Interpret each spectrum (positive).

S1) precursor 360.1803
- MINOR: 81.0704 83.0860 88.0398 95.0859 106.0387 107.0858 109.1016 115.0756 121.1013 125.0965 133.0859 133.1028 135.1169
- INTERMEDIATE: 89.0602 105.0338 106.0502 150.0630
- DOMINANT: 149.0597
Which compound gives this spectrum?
Composition C20H26NO5+; not identified further. This scan alone may not settle the call. Confidence 0.92. RT 5.0 min.

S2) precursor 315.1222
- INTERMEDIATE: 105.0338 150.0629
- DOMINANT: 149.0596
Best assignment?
[M+H]+ of C18H18O5; best candidate, uncertain: Diethylene glycol dibenzoate, O=C(OCCOCCOC(=O)c1ccccc1)c1ccccc1. Confidence 0.54. RT 5.1 min.
Chance of each structure for C18H18O5 [M+H]+: Diethylene glycol dibenzoate, O=C(OCCOCCOC(=O)c1ccccc1)c1ccccc1: 0.54; none of these: 0.46

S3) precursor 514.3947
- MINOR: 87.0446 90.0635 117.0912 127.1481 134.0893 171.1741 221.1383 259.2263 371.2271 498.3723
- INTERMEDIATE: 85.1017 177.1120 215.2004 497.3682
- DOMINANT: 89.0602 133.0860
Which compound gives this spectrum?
[M+NH4]+ of C25H52O9; best candidate, uncertain: CCCCCCCCCOCCOCCOCCOCCOCCOCCOCCOCCO. Likely class: Organooxygen compounds. Confidence 0.65. RT 5.1 min.
Chance of each structure for C25H52O9 [M+NH4]+: CCCCCCCCCOCCOCCOCCOCCOCCOCCOCCOCCO: 0.65; none of these: 0.35

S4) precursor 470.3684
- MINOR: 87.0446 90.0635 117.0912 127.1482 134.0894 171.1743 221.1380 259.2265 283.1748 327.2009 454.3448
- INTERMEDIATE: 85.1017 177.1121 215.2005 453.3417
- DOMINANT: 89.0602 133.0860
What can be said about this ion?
[M+NH4]+ of C23H48O8; best candidate, uncertain: CCCCCCCCCOCCOCCOCCOCCOCCOCCOCCO. Likely class: Organooxygen compounds. Confidence 0.62. RT 5.1 min.
Chance of each structure for C23H48O8 [M+NH4]+: CCCCCCCCCOCCOCCOCCOCCOCCOCCOCCO: 0.62; none of these: 0.38

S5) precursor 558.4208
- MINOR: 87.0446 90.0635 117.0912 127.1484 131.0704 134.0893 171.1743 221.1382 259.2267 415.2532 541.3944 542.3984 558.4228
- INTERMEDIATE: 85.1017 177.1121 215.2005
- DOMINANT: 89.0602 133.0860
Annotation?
[M+NH4]+ of C27H56O10; best candidate, uncertain: CCCCCCCCCOCCOCCOCCOCCOCCOCCOCCOCCOCCO. Confidence 0.70. RT 5.1 min.
Chance of each structure for C27H56O10 [M+NH4]+: CCCCCCCCCOCCOCCOCCOCCOCCOCCOCCOCCOCCO: 0.70; none of these: 0.30

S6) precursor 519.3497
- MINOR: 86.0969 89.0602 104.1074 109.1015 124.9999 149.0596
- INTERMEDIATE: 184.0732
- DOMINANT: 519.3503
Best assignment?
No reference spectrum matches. No formula scored well. Low-mass fragments fit 104.1074 C5H14NO+, 89.0602 C4H9O2+, 86.0969 C5H12N+. Possible markers: 104.1074 (choline). RT 5.1 min.

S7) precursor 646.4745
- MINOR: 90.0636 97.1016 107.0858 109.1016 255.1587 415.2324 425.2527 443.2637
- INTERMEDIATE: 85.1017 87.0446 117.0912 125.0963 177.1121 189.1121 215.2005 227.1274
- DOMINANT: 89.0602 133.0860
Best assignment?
Tentatively CCCCCCCCCOCCOCCOCCOCCOCCOCCOCCOCCOCCOCCOCCO or a related isomer (C31H64O12, [M+NH4]+). Confidence 0.50. RT 5.1 min.
Chance of each structure for C31H64O12 [M+NH4]+: CCCCCCCCCOCCOCCOCCOCCOCCOCCOCCOCCOCCOCCOCCO: 0.36; none of these: 0.64

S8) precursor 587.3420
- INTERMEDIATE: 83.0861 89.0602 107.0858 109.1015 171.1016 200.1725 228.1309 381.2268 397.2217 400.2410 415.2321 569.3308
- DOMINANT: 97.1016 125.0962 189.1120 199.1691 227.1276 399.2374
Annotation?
Tentative composition C30H51O11+. RT 5.1 min.

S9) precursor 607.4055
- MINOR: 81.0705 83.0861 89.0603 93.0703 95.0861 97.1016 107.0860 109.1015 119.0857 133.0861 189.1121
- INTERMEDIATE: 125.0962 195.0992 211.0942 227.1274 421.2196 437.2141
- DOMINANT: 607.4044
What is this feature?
Likely formula C29H60O11 ([M+Na]+, ion C29H60NaO11+). This ion alone may not settle the call. Confidence 0.80. RT 5.1 min.

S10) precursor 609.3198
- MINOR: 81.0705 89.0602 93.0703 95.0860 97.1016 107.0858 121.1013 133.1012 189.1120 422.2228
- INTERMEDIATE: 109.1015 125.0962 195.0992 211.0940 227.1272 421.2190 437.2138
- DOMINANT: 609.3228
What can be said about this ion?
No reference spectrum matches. No formula scored well. Low-mass fragments fit 125.0962 C8H13O+, 109.1015 C8H13+, 107.0858 C8H11+, 97.1016 C7H13+, 95.0860 C7H11+, 93.0703 C7H9+, 89.0602 C4H9O2+, 81.0705 C6H9+. Possible markers: 89.0602 (polyethylene glycol unit). RT 5.1 min.

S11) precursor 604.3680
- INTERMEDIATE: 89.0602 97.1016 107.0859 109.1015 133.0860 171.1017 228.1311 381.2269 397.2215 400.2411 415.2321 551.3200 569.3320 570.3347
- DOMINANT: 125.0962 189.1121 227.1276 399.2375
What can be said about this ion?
Tentative composition C30H54NO11+. RT 5.1 min.

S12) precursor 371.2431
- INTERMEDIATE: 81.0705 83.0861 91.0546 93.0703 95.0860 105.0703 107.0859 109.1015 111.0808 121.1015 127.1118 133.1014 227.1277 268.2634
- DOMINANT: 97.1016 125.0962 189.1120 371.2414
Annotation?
Likely formula C20H34O6 ([M+H]+, ion C20H35O6+). Confidence 0.80. RT 5.1 min.

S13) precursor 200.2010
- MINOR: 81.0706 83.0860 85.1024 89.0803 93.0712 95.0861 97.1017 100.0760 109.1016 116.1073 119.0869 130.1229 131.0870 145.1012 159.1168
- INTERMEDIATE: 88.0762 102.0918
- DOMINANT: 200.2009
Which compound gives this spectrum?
[M+H]+ of C12H25NO; probably Dodecanamide, CCCCCCCCCCCC(N)=O or a near isomer. Confidence 0.74. RT 5.1 min.
Chance of each structure for C12H25NO [M+H]+: Dodecanamide, CCCCCCCCCCCC(N)=O: 0.74; none of these: 0.26

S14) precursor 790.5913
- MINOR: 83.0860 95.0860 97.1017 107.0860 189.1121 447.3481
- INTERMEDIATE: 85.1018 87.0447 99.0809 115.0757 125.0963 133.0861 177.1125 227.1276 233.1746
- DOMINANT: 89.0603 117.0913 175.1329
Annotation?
Tentative composition C39H84NO14+. The call may need more than this one scan. Confidence 0.51. RT 5.1 min.
Chance of each structure for C39H80O14 [M+NH4]+: CC(O)COC(C)COC(C)COC(C)COC(C)COC(C)COC(C)COC(C)COC(C)COC(C)COC(C)COC(C)COC(C)CO: 0.32; none of these: 0.68

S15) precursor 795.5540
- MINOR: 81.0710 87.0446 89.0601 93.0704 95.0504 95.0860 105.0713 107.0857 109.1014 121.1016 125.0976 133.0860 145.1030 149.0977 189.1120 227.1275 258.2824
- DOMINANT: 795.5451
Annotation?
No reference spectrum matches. No formula scored well. Low-mass fragments fit 121.1016 C9H13+, 109.1014 C8H13+, 107.0857 C8H11+, 95.0860 C7H11+, 93.0704 C7H9+, 89.0601 C4H9O2+, 87.0446 C4H7O2+. Possible markers: 89.0601 (polyethylene glycol unit). RT 5.1 min.

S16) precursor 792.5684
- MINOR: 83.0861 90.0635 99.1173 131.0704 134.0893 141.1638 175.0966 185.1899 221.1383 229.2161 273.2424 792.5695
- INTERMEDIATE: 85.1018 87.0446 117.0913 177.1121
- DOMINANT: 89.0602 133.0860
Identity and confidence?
Tentatively CCCCCCCCCCOCCOCCOCCOCCOCCOCCOCCOCCOCCOCCOCCOCCOCCOCCO or a related isomer (C38H78O15, [M+NH4]+). Confidence 0.69. RT 5.2 min.
Chance of each structure for C38H78O15 [M+NH4]+: CCCCCCCCCCOCCOCCOCCOCCOCCOCCOCCOCCOCCOCCOCCOCCOCCOCCO: 0.69; none of these: 0.31

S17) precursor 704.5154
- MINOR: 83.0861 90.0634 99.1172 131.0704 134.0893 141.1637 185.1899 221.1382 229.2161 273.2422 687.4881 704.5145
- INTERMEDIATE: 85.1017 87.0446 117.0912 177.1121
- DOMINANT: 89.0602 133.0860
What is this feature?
Tentatively CCCCCCCCCCOCCOCCOCCOCCOCCOCCOCCOCCOCCOCCOCCOCCO or a related isomer (C34H70O13, [M+NH4]+). Likely class: Organooxygen compounds. Confidence 0.54. RT 5.2 min.
Chance of each structure for C34H70O13 [M+NH4]+: CCCCCCCCCCOCCOCCOCCOCCOCCOCCOCCOCCOCCOCCOCCOCCO: 0.54; none of these: 0.46

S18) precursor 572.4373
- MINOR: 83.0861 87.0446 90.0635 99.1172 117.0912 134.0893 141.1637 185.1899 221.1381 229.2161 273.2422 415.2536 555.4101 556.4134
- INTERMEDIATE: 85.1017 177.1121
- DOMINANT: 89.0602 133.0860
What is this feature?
Tentatively CCCCCCCCCCOCCOCCOCCOCCOCCOCCOCCOCCOCCO or a related isomer (C28H58O10, [M+NH4]+). Likely class: Organooxygen compounds. Confidence 0.52. RT 5.2 min.
Chance of each structure for C28H58O10 [M+NH4]+: CCCCCCCCCCOCCOCCOCCOCCOCCOCCOCCOCCOCCO: 0.52; CC(C)CCCCCCCOCCOCCOCCOCCOCCOCCOCCOCCOCCO: 0.04; none of these: 0.44

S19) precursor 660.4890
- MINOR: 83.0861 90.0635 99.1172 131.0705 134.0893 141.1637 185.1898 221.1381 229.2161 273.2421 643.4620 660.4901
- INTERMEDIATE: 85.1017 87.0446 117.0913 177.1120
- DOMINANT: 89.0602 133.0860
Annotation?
Tentatively CCCCCCCCCCOCCOCCOCCOCCOCCOCCOCCOCCOCCOCCOCCO or a related isomer (C32H66O12, [M+NH4]+). Likely class: Organooxygen compounds. Confidence 0.59. RT 5.2 min.
Chance of each structure for C32H66O12 [M+NH4]+: CCCCCCCCCCOCCOCCOCCOCCOCCOCCOCCOCCOCCOCCOCCO: 0.59; none of these: 0.41

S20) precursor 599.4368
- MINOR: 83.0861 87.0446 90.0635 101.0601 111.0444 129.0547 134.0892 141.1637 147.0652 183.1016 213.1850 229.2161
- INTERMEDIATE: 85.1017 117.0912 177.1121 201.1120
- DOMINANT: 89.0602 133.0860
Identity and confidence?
Tentatively CCCCCCCCCCOCCOCCOCCOCCOCCOCCOCCOCCOCCOCCO or a related isomer (C30H62O11, [M+H]+). Likely class: Organooxygen compounds. Confidence 0.56. RT 5.2 min.
Chance of each structure for C30H62O11 [M+H]+: CCCCCCCCCCOCCOCCOCCOCCOCCOCCOCCOCCOCCOCCO: 0.56; CCCCCCC(CCC)OCCOCCOCCOCCOCCOCCOCCOCCOCCOCCO: 0.03; none of these: 0.41

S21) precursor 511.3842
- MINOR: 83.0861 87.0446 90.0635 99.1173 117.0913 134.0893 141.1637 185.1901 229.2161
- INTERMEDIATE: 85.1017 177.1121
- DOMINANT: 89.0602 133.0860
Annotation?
Tentatively CCCCCCCCCCOCCOCCOCCOCCOCCOCCOCCOCCO or a related isomer (C26H54O9, [M+H]+). Confidence 0.60. RT 5.2 min.
Chance of each structure for C26H54O9 [M+H]+: CCCCCCCCCCOCCOCCOCCOCCOCCOCCOCCOCCO: 0.60; none of these: 0.40

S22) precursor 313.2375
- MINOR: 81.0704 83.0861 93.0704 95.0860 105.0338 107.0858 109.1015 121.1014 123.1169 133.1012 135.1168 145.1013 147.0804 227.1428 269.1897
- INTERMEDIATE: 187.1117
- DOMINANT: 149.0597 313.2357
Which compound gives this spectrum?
Tentative composition C18H33O4+. This ion alone may not settle the call. Confidence 0.65. RT 5.2 min.

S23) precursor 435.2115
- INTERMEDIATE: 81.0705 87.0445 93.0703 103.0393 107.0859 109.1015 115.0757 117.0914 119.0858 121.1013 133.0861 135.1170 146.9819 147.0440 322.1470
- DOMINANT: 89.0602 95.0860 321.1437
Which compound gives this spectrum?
Likely formula C18H37O8P ([M+Na]+, ion C18H37NaO8P+). Likely class: Organic phosphoric acids and derivatives. This scan alone may not settle the call. Confidence 0.86. RT 5.2 min.
Chance of each structure for C18H37O8P [M+Na]+: bis(2-butoxyethyl) 2-(4-oxobutoxy)ethyl phosphate, CCCCOCCOP(=O)(OCCOCCCC)OCCOCCCC=O: 0.09; CCCCOCCOP(=O)(OCCOCCCC)OCCOC(=O)CCC (in silico): 0.07; none of these: 0.84

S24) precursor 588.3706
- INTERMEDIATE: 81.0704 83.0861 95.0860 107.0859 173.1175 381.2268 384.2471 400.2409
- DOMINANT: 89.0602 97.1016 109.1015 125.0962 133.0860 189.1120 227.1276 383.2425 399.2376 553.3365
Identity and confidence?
Tentative composition C30H54NO10+. RT 5.2 min.

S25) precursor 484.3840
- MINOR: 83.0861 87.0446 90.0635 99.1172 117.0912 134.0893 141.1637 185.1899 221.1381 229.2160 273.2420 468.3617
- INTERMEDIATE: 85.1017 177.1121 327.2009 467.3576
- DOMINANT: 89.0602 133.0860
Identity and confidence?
Tentatively CCCCCCCCCCOCCOCCOCCOCCOCCOCCOCCO or a related isomer (C24H50O8, [M+NH4]+). Likely class: Organooxygen compounds. Confidence 0.66. RT 5.2 min.
Chance of each structure for C24H50O8 [M+NH4]+: CCCCCCCCCCOCCOCCOCCOCCOCCOCCOCCO: 0.66; none of these: 0.34

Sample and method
Source given for the study: environmental samples
MS platform: Q Exactive
Study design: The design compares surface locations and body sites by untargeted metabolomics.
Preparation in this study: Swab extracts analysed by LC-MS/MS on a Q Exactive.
This injection: area: Driver; material: car surface swab
Project: MS Human habitat Group 3
